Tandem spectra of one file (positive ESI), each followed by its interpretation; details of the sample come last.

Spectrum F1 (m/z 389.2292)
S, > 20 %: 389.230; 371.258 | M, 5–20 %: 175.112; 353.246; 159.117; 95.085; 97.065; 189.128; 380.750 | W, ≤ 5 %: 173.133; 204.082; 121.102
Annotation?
Low-mass fragments fit 173.133 C13H17+, 159.117 C12H15+, 121.102 C9H13+, 97.065 C6H9O+, 95.085 C7H11+. Formula: undetermined. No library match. Retention time: 5.1 min.

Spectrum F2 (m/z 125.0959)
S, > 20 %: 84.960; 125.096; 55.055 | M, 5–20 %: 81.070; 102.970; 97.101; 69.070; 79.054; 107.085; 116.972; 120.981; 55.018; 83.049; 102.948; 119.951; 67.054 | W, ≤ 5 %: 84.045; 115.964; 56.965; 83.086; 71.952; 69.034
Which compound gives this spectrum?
Likely formula C8H12O ([M+H]+, ion C8H13O+). Retention time: 5.2 min.

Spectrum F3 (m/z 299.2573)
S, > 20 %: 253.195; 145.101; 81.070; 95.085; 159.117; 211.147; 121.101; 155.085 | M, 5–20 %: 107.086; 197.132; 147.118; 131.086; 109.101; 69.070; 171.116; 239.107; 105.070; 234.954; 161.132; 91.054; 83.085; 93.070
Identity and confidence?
Ion formula C18H35O3+; adduct and structure open. (p = 1.00). Retention time: 5.2 min.
Chance of each structure for C18H34O3 [M+H]+: 10-Oxooctadecanoic acid, CCCCCCCCC(=O)CCCCCCCCC(=O)O (9%); FA 18:1+1O, CCCCCCCCC1OC1CCCCCCCC(=O)O (6%); other (85%)
Peaks: m/z 161.132 C12H17+ (loss of C6H18O3); m/z 159.117 C12H15+ (loss of C6H20O3); m/z 145.101 C11H13+ (loss of C7H22O3); m/z 131.086 C10H11+ (loss of C8H24O3); m/z 121.101 C9H13+ (loss of C9H22O3); m/z 109.101 C8H13+ (loss of C10H22O3); m/z 107.086 C8H11+ (loss of C10H24O3); m/z 105.070 C8H9+ (loss of C10H26O3); m/z 95.085 C7H11+; m/z 93.070 C7H9+; m/z 91.054 C7H7+; m/z 83.085 C6H11+; m/z 81.070 C6H9+; m/z 69.070 C5H9+

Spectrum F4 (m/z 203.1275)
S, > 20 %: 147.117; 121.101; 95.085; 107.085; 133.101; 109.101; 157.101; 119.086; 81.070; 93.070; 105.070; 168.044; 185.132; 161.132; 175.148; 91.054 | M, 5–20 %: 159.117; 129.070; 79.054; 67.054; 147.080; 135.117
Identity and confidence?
Likely formula C10H18O4 ([M+H]+, ion C10H19O4+). (p = 0.81). Retention time: 5.2 min.
Peaks: m/z 121.101 C9H13+ (loss of CH6O4); m/z 119.086 C9H11+ (loss of CH8O4); m/z 109.101 C8H13+ (loss of C2H6O4); m/z 107.085 C8H11+ (loss of C2H8O4); m/z 105.070 C8H9+ (loss of C2H10O4); m/z 95.085 C7H11+ (loss of C3H8O4); m/z 93.070 C7H9+ (loss of C3H10O4); m/z 91.054 C7H7+ (loss of C3H12O4); m/z 81.070 C6H9+ (loss of C4H10O4); m/z 79.054 C6H7+ (loss of C4H12O4); m/z 67.054 C5H7+ (loss of C5H12O4)

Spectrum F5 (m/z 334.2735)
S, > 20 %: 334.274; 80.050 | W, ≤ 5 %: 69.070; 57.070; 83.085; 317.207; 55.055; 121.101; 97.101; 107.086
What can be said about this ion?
Likely 16-pyridin-1-ium-1-ylhexadecanoic acid, O=C(O)CCCCCCCCCCCCCCC[n+]1ccccc1 or a close isomer (C21H36NO2, [M]+). (p = 0.73). Retention time: 5.0 min.
Chance of each structure for C21H36NO2 [M]+: 16-pyridin-1-ium-1-ylhexadecanoic acid, O=C(O)CCCCCCCCCCCCCCC[n+]1ccccc1 (73%); other (27%)
Peaks: m/z 334.274 C21H36NO2+ (precursor); m/z 80.050 C5H6N+; m/z 69.070 C5H9+

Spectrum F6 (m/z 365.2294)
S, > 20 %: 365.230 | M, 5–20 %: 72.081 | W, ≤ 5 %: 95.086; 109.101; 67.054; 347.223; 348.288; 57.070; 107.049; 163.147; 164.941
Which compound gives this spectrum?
Best ion formula, uncertain: C19H34NaO5+. Another ion of the same compound would help confirm this. (p = 0.63). Retention time: 5.2 min.
Peaks: m/z 365.230 C19H34NaO5+ (precursor); m/z 163.147 C12H19+; m/z 109.101 C8H13+; m/z 107.049 C7H7O+; m/z 95.086 C7H11+; m/z 67.054 C5H7+; m/z 57.070 C4H9+

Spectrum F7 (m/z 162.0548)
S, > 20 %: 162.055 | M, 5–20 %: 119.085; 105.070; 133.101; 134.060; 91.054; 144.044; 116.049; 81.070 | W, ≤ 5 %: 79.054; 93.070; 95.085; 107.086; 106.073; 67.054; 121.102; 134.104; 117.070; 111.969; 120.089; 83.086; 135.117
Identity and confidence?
Likely formula C9H7NO2 ([M+H]+, ion C9H8NO2+). Retention time: 5.3 min.

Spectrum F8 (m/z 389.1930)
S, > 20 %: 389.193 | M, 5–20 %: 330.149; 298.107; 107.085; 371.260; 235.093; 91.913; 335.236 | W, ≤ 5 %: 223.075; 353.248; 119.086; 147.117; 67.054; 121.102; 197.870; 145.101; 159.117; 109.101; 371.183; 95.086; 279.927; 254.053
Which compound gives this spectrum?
Best ion formula, uncertain: C20H30NaO6+. Retention time: 5.0 min.

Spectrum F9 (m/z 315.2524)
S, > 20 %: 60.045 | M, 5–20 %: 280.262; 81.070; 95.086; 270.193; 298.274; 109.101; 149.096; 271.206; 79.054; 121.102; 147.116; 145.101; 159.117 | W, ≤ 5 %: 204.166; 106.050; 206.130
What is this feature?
Ion formula C18H35O4+; adduct and structure open. A better scan would help confirm this. Some main peaks are unassigned, so the spectrum may be mixed. Retention time: 5.3 min.

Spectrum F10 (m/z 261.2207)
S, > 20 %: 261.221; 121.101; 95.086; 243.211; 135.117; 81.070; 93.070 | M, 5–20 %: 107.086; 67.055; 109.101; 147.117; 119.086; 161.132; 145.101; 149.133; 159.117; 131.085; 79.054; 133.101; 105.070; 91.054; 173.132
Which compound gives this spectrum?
Tentatively the lipid FA 18:3 (C18H30O2, [M+H-H2O]+). (p = 0.54). Retention time: 5.0 min.
Peaks: m/z 261.221 C18H29O+ (precursor); m/z 243.211 C18H27+ (loss of H2O); m/z 173.132 C13H17+ (loss of C5H12O); m/z 161.132 C12H17+ (loss of C6H12O); m/z 159.117 C12H15+ (loss of C6H14O); m/z 149.133 C11H17+ (loss of C7H12O); m/z 147.117 C11H15+ (loss of C7H14O); m/z 145.101 C11H13+ (loss of C7H16O); m/z 135.117 C10H15+ (loss of C8H14O); m/z 133.101 C10H13+ (loss of C8H16O); m/z 131.085 C10H11+ (loss of C8H18O); m/z 121.101 C9H13+ (loss of C9H16O); m/z 119.086 C9H11+ (loss of C9H18O); m/z 109.101 C8H13+ (loss of C10H16O); m/z 107.086 C8H11+ (loss of C10H18O); m/z 105.070 C8H9+ (loss of C10H20O); m/z 95.086 C7H11+ (loss of C11H18O); m/z 93.070 C7H9+ (loss of C11H20O); m/z 91.054 C7H7+ (loss of C11H22O); m/z 81.070 C6H9+ (loss of C12H20O); m/z 79.054 C6H7+ (loss of C12H22O); m/z 67.055 C5H7+ (loss of C13H22O)

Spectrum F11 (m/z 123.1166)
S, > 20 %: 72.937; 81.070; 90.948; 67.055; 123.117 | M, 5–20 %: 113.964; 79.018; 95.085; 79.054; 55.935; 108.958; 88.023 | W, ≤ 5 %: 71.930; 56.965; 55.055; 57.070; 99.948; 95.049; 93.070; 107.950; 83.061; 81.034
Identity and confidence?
Ion formula C9H15+; adduct and structure open. A better scan would help confirm this. Retention time: 5.3 min.

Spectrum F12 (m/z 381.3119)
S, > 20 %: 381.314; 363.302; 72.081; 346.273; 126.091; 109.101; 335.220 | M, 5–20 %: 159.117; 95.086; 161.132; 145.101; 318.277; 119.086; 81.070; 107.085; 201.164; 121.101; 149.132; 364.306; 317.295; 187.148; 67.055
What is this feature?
Neutral losses: H2O to 363.302. Formula candidates: C22H41N2O3+ 0.78. The first would be C22H40N2O3 as [M+H]+. Assuming C22H41N2O3+: main product ions: 363.302 C22H39N2O2+, 346.273 C22H36NO2+, 317.295 C21H37N2+, 201.164 C15H21+, 187.148 C14H19+, 161.132 C12H17+, 159.117 C12H15+, 149.132 C11H17+, 145.101 C11H13+, 126.091 C7H12NO+, 121.101 C9H13+, 119.086 C9H11+, 109.101 C8H13+, 107.085 C8H11+, 95.086 C7H11+, 81.070 C6H9+, 72.081 C4H10N+, 67.055 C5H7+. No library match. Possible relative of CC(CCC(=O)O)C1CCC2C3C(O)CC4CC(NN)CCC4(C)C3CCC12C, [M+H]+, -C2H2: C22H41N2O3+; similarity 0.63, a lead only. Retention time: 5.0 min.

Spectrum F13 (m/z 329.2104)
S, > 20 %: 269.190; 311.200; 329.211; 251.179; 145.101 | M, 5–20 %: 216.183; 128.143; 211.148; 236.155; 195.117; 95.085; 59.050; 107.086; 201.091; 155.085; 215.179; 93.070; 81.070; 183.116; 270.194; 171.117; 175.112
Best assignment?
Likely formula C21H28O3 ([M+H]+, ion C21H29O3+). (p = 0.75). Retention time: 5.1 min.
Peaks: m/z 329.211 C21H29O3+ (precursor); m/z 311.200 C21H27O2+ (loss of H2O); m/z 269.190 C19H25O+ (loss of C2H4O2); m/z 251.179 C19H23+ (loss of C2H6O3); m/z 215.179 C16H23+ (loss of C5H6O3); m/z 211.148 C16H19+ (loss of C5H10O3); m/z 201.091 C13H13O2+ (loss of C8H16O); m/z 195.117 C15H15+ (loss of C6H14O3); m/z 183.116 C14H15+ (loss of C7H14O3); m/z 175.112 C12H15O+ (loss of C9H14O2); m/z 171.117 C13H15+ (loss of C8H14O3); m/z 155.085 C12H11+ (loss of C9H18O3); m/z 145.101 C11H13+ (loss of C10H16O3); m/z 107.086 C8H11+; m/z 95.085 C7H11+; m/z 93.070 C7H9+; m/z 81.070 C6H9+; m/z 59.050 C3H7O+

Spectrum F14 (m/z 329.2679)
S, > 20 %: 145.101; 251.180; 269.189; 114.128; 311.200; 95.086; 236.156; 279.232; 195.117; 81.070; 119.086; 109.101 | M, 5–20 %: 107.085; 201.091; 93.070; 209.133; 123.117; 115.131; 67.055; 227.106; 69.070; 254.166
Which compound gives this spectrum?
Best ion formula, uncertain: C19H37O4+. Retention time: 5.1 min.

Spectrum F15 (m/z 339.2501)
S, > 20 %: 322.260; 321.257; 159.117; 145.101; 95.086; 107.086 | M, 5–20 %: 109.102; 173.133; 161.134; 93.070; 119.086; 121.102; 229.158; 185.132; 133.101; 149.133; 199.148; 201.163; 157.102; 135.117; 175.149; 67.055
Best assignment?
Best ion formula, uncertain: C18H36NaO4+. This spectrum alone may not be enough to confirm it. (p = 0.61). Retention time: 5.2 min.
Peaks: m/z 201.163 C15H21+ (loss of C3H15NaO4); m/z 175.149 C13H19+ (loss of C5H17NaO4); m/z 173.133 C13H17+ (loss of C5H19NaO4); m/z 159.117 C12H15+ (loss of C6H21NaO4); m/z 149.133 C11H17+ (loss of C7H19NaO4); m/z 145.101 C11H13+ (loss of C7H23NaO4); m/z 135.117 C10H15+; m/z 133.101 C10H13+; m/z 121.102 C9H13+; m/z 119.086 C9H11+; m/z 109.102 C8H13+; m/z 107.086 C8H11+; m/z 95.086 C7H11+; m/z 93.070 C7H9+; m/z 67.055 C5H7+

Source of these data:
Sample origin: Mus musculus
Mass spectrometer: Q Exactive
Study design: Male C57BL/6N mice were immunized with heat-killed Mycobacterium vaccae or vehicle, then kept under normal light:dark cycles or chronic disruption of rhythms, with some exposed to social defeat. Fecal metabolomes were profiled by LC-MS/MS on days -1, 48 and 62 to test effects of immunization and rhythm disruption.
Treatment: vehicle (borate-buffered saline)
Method: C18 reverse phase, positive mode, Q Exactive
Setting: chronic disruption of rhythms
Social defeat: SD
Strain: C57BL/6N
Material: feces
Latitude and longitude as deposited: 40.10 N, 107.25 W
Time: day 48
Data set: ONR Primary - Stool
Repository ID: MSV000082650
